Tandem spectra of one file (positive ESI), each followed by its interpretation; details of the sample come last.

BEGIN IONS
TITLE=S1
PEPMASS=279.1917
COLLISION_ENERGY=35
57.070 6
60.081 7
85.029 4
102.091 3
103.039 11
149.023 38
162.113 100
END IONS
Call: Low-mass fragments fit 162.113 C7H16NO3+, 103.039 C4H7O3+, 60.081 C3H10N+, 57.070 C4H9+. RT = 61 s

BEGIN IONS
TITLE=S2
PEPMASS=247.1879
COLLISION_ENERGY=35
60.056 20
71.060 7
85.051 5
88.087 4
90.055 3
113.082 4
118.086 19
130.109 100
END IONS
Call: Tentative formulas, best first: C9H23N6O2+ (90% of fragment height). If right, neutral C9H22N6O2, [M+H]+. Under C9H23N6O2+: fragments: 118.086 C5H12NO2+, 88.087 C3H10N3+, 71.060 C3H7N2+. RT = 62 s

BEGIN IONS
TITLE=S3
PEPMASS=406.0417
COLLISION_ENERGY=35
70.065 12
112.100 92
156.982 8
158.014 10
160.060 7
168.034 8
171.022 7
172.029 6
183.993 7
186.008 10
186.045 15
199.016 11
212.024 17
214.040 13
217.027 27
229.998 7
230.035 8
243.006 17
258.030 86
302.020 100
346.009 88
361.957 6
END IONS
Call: Tentative formulas, best first: C9H18N3O11P2+ (97% of fragment height). Low-mass fragments fit 160.060 C6H10NO4+, 70.065 C4H8N+. RT = 61 s

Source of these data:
Instrument: Thermo Orbitrap ID-X tribrid
Run type: pooled QC
This injection: material: Blood (plasma); chromatography: Reversed phase; Thermo Accucore C18 (100 2.1mm, 2.6um)
Data set: Metabolomics of COVID patients
Repository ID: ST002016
